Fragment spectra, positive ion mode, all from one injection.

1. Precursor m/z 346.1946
'86.096': 42 (C5H12N+) | '102.056': 6 (C4H8NO2+) | '106.051': 10 (C3H8NO3+) | '110.071': 16 (C5H8N3+) | '116.071': 32 (C5H10NO2+) | '118.085': 91 (C5H12NO2+) | '119.089': 7 | '147.110': 18 | '183.111': 39 (C9H15N2O2+) | '187.144': 12 (C9H19N2O2+) | '201.122': 65 (C9H17N2O3+) | '202.121': 9 (C13H16NO+) | '205.097': 21 | '211.107': 27 (C10H15N2O3+) | '215.137': 20 (C10H19N2O3+) | '217.080': 12 (C8H13N2O5+) | '217.153': 7 (C10H21N2O3+) | '229.117': 100 (C10H17N2O4+) | '230.118': 16 | '233.094': 26 (C12H13N2O3+) | '244.133': 8 | '244.162': 10 (C11H22N3O3+) | '262.138': 15 (C10H20N3O5+ (C5H8O lost)) | '328.183': 37 (C15H26N3O5+ (H2O lost)) | '329.185': 11 | '344.151': 9 | '344.186': 17 | '346.196': 60 (precursor)
What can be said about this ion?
[M+H]+ of C15H27N3O6; a weak lead is Glu-Val-Val, CC(C)C(NC(=O)C(NC(=O)C(N)CCC(=O)O)C(C)C)C(=O)O or something close to it. RT 75 s.
Possible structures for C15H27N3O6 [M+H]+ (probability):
- Glu-Val-Val, CC(C)C(NC(=O)C(NC(=O)C(N)CCC(=O)O)C(C)C)C(=O)O (0.36)
- other (0.64)

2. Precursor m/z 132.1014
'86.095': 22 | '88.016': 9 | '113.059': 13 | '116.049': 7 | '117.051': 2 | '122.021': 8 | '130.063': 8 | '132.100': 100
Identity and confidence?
Ion C6H14NO2+, likely [M+H]+ of C6H13NO2; structure open. RT 76 s.

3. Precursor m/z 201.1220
'86.088': 1 | '86.889': 1 | '115.049': 2 (C4H7N2O2+ (C5H10O lost)) | '120.082': 4 (C8H10N+ (CH7NO3 lost)) | '128.083': 4 | '128.110': 6 | '132.063': 4 (C5H10NO3+ (C4H7N lost)) | '155.082': 6 (C7H11N2O2+ (C2H6O lost)) | '155.112': 2 | '172.001': 5 | '173.098': 3 | '173.128': 16 (C8H17N2O2+ (CO lost)) | '174.114': 4 (C8H16NO3+ (HCN lost)) | '175.119': 3 | '183.111': 17 (C9H15N2O2+ (H2O lost)) | '194.990': 3 | '197.125': 4 | '201.122': 100 (precursor)
What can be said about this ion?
Ion formula probably C9H17N2O3+. This scan alone may not settle the call. RT 76 s.
Possible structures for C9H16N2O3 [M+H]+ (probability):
- CC(C)CC1N=C(O)C(CO)N=C1O (0.09)
- Cyclo-(Ile-Ser), CCC(C)C1NC(=O)C(CO)NC1=O (0.08)
- CC(C)CC1NC(C)(C(=O)O)NC1=O (0.06)
- other (0.77)

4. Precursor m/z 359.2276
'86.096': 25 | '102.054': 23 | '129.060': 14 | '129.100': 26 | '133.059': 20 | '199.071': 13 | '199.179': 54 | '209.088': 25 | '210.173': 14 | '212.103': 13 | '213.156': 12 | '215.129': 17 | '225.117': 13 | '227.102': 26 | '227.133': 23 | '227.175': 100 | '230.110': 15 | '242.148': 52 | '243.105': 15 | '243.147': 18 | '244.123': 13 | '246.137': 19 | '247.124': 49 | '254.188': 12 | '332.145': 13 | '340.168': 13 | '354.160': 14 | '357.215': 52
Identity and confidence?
Small ions: 102.054 C4H8NO2+, 86.096 C5H12N+. No formula scored well. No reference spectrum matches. RT 77 s.

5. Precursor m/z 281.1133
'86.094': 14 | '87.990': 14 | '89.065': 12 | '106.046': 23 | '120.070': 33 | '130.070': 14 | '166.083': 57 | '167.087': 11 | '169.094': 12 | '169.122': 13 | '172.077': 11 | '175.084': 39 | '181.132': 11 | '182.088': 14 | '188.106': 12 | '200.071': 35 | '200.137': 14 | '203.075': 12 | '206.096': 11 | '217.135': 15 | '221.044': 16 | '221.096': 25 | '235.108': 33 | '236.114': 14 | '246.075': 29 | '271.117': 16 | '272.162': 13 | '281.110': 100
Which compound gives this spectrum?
Ion formula C13H17N2O5+; adduct and structure open. This scan alone may not settle the call. RT 78 s.

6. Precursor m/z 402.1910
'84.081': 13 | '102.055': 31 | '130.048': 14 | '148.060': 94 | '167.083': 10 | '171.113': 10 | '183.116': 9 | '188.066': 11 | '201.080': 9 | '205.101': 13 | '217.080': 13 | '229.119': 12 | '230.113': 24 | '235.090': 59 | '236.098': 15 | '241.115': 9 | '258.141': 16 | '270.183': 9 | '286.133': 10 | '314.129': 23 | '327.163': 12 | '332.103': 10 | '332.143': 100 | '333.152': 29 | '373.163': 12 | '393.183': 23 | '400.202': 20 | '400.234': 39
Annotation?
Mass differences fit C2H5NO2 to 327.163. Small ions: 102.055 C4H8NO2+, 84.081 C5H10N+. No formula scored well. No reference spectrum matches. RT 79 s.

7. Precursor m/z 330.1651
'86.096': 27 (C5H12N+) | '102.049': 13 | '106.043': 21 | '120.064': 100 (C4H10NO3+) | '121.071': 11 | '132.104': 27 | '157.128': 10 | '171.155': 13 | '174.120': 10 | '183.111': 49 (C9H15N2O2+) | '184.110': 24 | '185.163': 15 (C10H21N2O+) | '197.129': 25 (C10H17N2O2+) | '201.086': 21 (C8H13N2O4+) | '203.144': 15 | '211.112': 12 | '211.143': 13 (C11H19N2O2+) | '212.108': 13 | '213.161': 42 (C11H21N2O2+) | '215.105': 19 | '217.120': 16 (C9H17N2O4+) | '227.144': 13 | '227.174': 29 (C12H23N2O2+) | '233.107': 10 | '242.147': 11 | '296.163': 16 | '312.153': 22 (C14H22N3O5+ (H2O lost)) | '330.165': 27 (precursor)
Annotation?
Ion formula probably C14H24N3O6+. This scan alone may not settle the call. RT 80 s.

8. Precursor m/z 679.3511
'110.069': 6 | '229.109': 9 | '230.126': 5 | '231.143': 6 | '235.078': 12 | '244.127': 46 | '244.164': 6 | '249.091': 16 | '266.123': 31 | '267.125': 17 | '287.125': 6 | '297.137': 5 | '304.103': 7 | '305.137': 5 | '306.125': 5 | '323.143': 19 | '330.156': 7 | '352.141': 5 | '408.237': 37 | '436.227': 28 | '438.236': 7 | '447.151': 5 | '454.276': 7 | '463.131': 5 (C17H19N8O8+) | '582.320': 13 | '677.300': 6 | '677.334': 10 | '679.353': 100 (precursor)
Which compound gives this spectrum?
Ion formula probably C29H47N10O9+. This scan alone may not settle the call. RT 80 s.
Possible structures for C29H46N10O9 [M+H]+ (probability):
- CC(C)CC(NC(=O)CNC(=O)C(CCC(N)=O)NC(=O)C(N)Cc1cnc[nH]1)C(=O)N1CCCC1C(=O)NC(CCC(N)=O)C(=O)O (0.24)
- CC(NC(=O)C(NC(=O)C(Cc1cnc[nH]1)NC(=O)C(N)CCC(N)=O)C(C)C)C(=O)N1CCCC1C(=O)NC(CCC(N)=O)C(=O)O (in silico) (0.03)
- other (0.73)

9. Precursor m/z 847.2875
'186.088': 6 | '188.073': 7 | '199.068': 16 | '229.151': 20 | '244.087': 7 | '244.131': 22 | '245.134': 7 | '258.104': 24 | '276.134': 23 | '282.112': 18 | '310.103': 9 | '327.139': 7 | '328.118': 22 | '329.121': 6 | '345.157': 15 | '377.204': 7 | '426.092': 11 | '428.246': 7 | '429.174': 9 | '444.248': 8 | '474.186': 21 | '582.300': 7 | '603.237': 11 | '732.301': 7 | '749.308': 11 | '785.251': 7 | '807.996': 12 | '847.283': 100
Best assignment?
Mass differences fit H3PO4 to 749.308. No formula scored well. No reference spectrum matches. RT 81 s.

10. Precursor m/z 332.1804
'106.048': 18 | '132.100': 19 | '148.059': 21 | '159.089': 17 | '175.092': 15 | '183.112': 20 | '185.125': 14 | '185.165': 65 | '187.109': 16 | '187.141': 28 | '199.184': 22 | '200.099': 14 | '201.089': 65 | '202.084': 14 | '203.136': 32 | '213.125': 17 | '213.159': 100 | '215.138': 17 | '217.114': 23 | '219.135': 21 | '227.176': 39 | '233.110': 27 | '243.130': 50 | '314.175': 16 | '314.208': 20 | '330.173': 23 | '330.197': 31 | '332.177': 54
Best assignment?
Mass differences fit C5H7NO3 to 203.136. Small ions: 106.048 C3H8NO3+. No formula scored well. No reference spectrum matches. RT 81 s.

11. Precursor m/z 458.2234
'116.071': 5 (C5H10NO2+) | '118.087': 3 | '147.074': 5 | '169.103': 3 | '183.114': 16 (C9H15N2O2+) | '201.125': 10 | '211.106': 18 | '213.086': 7 (C9H13N2O4+) | '215.139': 12 (C10H19N2O3+) | '228.133': 17 (C10H18N3O3+) | '229.118': 54 (C10H17N2O4+) | '229.153': 46 (C11H21N2O3+) | '230.113': 100 (C9H16N3O4+) | '230.156': 10 | '231.114': 9 | '231.168': 8 (C11H23N2O3+) | '232.118': 3 | '240.133': 4 | '244.129': 71 (C10H18N3O4+) | '245.118': 10 (C15H17O3+) | '249.103': 3 | '295.132': 3 | '326.149': 3 | '439.213': 4 | '439.242': 4 | '440.198': 3 | '456.201': 7 | '456.276': 15
What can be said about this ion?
Ion C19H32N5O8+, likely [M+H]+ of C19H31N5O8; structure open. RT 82 s.
Possible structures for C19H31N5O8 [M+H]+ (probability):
- CC(C)C(NC(=O)C(N)CCC(=O)O)C(=O)N1CCCC1C(=O)NC(CC(N)=O)C(=O)O (in silico) (0.16)
- other (0.84)

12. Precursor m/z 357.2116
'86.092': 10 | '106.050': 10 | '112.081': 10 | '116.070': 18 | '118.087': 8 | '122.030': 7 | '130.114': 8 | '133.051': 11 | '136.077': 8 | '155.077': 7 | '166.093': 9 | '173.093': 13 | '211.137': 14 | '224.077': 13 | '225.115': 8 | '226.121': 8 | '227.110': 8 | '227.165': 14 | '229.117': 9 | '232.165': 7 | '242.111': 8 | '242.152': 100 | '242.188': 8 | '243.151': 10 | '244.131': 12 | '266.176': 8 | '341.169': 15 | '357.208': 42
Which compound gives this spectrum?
Small ions: 118.087 C5H12NO2+, 116.070 C5H10NO2+. No formula scored well. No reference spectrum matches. RT 83 s.

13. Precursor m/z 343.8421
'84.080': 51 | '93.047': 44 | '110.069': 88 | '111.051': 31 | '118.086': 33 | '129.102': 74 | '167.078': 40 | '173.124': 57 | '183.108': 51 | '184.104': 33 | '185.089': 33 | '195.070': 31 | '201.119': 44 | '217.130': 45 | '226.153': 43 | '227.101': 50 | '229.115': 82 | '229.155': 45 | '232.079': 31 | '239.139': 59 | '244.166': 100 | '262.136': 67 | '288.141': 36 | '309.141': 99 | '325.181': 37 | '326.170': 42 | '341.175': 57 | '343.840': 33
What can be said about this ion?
Small ions: 118.086 C5H12NO2+, 84.080 C5H10N+. No formula scored well. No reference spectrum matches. RT 84 s.

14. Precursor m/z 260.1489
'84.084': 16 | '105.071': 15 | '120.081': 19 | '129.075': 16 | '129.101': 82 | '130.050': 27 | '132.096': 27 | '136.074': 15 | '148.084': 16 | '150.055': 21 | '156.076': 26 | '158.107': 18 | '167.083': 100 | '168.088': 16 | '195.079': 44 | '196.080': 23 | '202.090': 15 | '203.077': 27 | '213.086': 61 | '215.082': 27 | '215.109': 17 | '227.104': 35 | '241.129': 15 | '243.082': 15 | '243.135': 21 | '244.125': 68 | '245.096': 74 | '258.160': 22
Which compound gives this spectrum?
Ion formula probably C12H22NO5+. This scan alone may not settle the call. Much of the strong signal is not assigned to this ion. RT 86 s.

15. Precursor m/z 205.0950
'92.054': 3 | '103.050': 1 | '120.077': 3 | '129.095': 3 | '130.064': 3 | '132.074': 3 | '145.085': 1 | '146.058': 12 (C9H8NO+ (C2H5NO lost)) | '155.077': 3 | '158.078': 2 | '159.086': 8 | '160.070': 2 | '161.074': 2 | '162.187': 1 | '170.064': 6 | '178.064': 2 | '187.065': 2 | '187.111': 2 | '188.068': 100 (C11H10NO2+ (NH3 lost)) | '189.022': 2 | '189.075': 16 | '203.138': 4 | '205.094': 10
Identity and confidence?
[M+H]+ of C11H12N2O2, probably Tryptophan, NC(Cc1c[nH]c2ccccc12)C(=O)O. Likely class: Indoles and derivatives. This scan alone may not settle the call. RT 87 s.
Possible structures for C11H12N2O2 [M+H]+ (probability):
- Tryptophan, NC(Cc1c[nH]c2ccccc12)C(=O)O (0.72)
- other (0.28)

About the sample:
Organism or sample type: Staphylococcus epidermidis
Instrument: maXis
Preparation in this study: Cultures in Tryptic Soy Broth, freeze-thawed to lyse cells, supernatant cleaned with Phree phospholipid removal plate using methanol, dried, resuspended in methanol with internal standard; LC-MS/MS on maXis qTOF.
Sample: extract: methanol; medium: Tryptic Soy Broth; material: bacterial culture supernatant extract; setting: healthy human skin isolate
Study: Staphylococcus healthy skin isolates
